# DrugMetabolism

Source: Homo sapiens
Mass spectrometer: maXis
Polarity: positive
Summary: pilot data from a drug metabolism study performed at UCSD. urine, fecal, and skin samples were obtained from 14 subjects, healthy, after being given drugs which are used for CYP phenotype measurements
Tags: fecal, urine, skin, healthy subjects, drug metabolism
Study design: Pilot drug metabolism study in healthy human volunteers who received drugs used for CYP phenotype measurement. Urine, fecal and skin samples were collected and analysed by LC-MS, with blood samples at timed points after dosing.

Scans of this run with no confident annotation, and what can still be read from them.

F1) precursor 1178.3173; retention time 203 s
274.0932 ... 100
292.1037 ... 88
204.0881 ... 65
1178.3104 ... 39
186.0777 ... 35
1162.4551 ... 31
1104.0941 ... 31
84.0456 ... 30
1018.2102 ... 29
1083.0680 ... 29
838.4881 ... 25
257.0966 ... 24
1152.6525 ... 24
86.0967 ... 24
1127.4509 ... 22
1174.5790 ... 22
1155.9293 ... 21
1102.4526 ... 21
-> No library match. No confident formula. Low-mass fragments fit 86.0967 C5H12N+, 84.0456 C4H6NO+. Commonly read as 86.0967 (leucine or isoleucine immonium), 84.0456 (glutamate or glutamine fragment), though other structures fit.

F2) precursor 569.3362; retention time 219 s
357.2795 ... 100 (C24H37O2+)
358.2786 ... 20
357.1909 ... 15 (C18H29O7+)
384.9677 ... 12
359.2701 ... 12 (C27H35+)
492.8989 ... 11
500.9705 ... 11
199.1507 ... 11
247.1740 ... 11
455.9489 ... 11
306.2040 ... 11
261.1862 ... 10 (C17H25O2+)
151.1081 ... 10
214.9798 ... 10
217.2054 ... 10
515.3306 ... 10
176.1535 ... 10
321.2624 ... 10 (C17H37O5+)
-> Tentative composition C30H49O10+. Likely class: Steroids and steroid derivatives. (p = 0.50).
Ranked candidates for C30H48O10 [M+H]+: CC(CCC(=O)O)C1CCC2C3C(O)CC4CC(OC5OC(C(=O)O)C(O)C(O)C5O)CCC4(C)C3CCC12C: 0.05; hyodeoxycholate 6-O-(beta-glucuronate), CC(CCC(=O)O)C1CCC2C3CC(OC4OC(C(=O)O)C(O)C(O)C4O)C4CC(O)CCC4(C)C3CCC12C: 0.05; other: 0.90

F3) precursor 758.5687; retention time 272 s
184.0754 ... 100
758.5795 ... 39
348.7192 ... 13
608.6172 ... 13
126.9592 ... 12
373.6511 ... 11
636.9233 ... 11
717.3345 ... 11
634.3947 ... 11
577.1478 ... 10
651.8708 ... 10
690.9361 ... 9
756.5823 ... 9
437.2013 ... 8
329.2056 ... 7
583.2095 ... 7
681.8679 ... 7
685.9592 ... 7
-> [M+H]+ of PC 34:2, C42H80NO8P.

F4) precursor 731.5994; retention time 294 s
184.0725 ... 100 (C5H15NO4P+)
174.9939 ... 9
185.0709 ... 9
462.9853 ... 7
338.2048 ... 7
355.1927 ... 6
640.6011 ... 6
451.0597 ... 6
184.0259 ... 6
728.9999 ... 6
528.7270 ... 6
431.2645 ... 5
612.6014 ... 5
687.9915 ... 5
630.0026 ... 5
307.2163 ... 5
390.8623 ... 5
601.7520 ... 5
-> Tentative composition C41H84N2O6P+. (p = 0.56)

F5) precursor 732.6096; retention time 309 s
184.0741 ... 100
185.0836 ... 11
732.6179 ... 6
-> Tentative composition C41H84N2O6P+. The selected precursor is its M+1 isotope peak. (p = 0.63)

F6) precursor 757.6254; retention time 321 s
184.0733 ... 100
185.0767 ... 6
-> Likely formula C43H85N2O6P ([M+H]+, ion C43H86N2O6P+). This scan alone may not settle the call. (p = 0.85)

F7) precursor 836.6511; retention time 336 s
184.0723 ... 100 (C5H15NO4P+)
834.5906 ... 25
833.5672 ... 16
832.5710 ... 15
185.0718 ... 11
773.5175 ... 11
774.4933 ... 9
162.9094 ... 6
294.9437 ... 6
782.5727 ... 6
674.3261 ... 5
146.9812 ... 5
317.7706 ... 5
703.6321 ... 5
184.0440 ... 4
184.8916 ... 4
649.5078 ... 4
186.0773 ... 4
-> Tentative composition C49H91NO7P+. (p = 0.58)

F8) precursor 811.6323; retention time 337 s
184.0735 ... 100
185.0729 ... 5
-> Tentative composition C46H88N2O7P+. (p = 0.60)

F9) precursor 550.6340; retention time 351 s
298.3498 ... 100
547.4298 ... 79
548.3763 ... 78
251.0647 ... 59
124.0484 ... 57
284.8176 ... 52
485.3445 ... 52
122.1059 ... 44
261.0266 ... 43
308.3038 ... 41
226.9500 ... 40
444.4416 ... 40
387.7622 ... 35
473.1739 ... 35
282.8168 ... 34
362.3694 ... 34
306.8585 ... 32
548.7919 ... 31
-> Tentative composition C38H80N+. This scan alone may not settle the call.

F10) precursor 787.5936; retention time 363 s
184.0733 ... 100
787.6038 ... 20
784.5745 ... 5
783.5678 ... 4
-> Tentative composition C43H84N2O8P+. This scan alone may not settle the call. (p = 0.73)

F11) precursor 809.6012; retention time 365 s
184.0735 ... 100
809.5977 ... 9 (precursor)
625.5065 ... 7
185.0772 ... 6
750.5258 ... 5 (C39H77NO10P+ loss of C3H9N)
146.9818 ... 5 (C4H4O4P+)
749.5039 ... 5
750.4939 ... 4
-> A weak lead: PC 34:1;O2, C42H82NO10P, [M+NH4]+. (p = 0.56)

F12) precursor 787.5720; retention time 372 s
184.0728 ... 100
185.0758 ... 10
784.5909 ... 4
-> Tentative composition C43H81NO9P+.

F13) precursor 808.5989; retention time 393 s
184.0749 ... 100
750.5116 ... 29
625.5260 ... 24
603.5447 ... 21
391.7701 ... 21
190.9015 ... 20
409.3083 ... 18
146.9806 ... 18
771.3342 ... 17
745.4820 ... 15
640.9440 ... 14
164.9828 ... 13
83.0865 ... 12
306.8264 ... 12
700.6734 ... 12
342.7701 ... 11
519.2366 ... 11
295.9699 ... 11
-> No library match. No confident formula. Low-mass fragments fit 83.0865 C6H11+.

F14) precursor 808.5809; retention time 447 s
808.5812 ... 100 (precursor)
146.9829 ... 34 (C4H4O4P+)
184.0722 ... 27
625.5175 ... 15
749.5085 ... 11 (C41H75NaO8P+ loss of C3H9N)
86.0975 ... 11 (C5H12N+)
603.5192 ... 10
626.5212 ... 8
750.5046 ... 7 (C40H74NNaO8P+ loss of C4H10)
216.9290 ... 6
604.5226 ... 5
806.6125 ... 4
336.9348 ... 3
637.4175 ... 3 (C34H63NaO7P+)
627.5291 ... 3
334.8316 ... 3
164.9251 ... 3
538.7823 ... 3
-> Tentative composition C44H84NNaO8P+. Likely class: Glycerophospholipids. (p = 0.84)
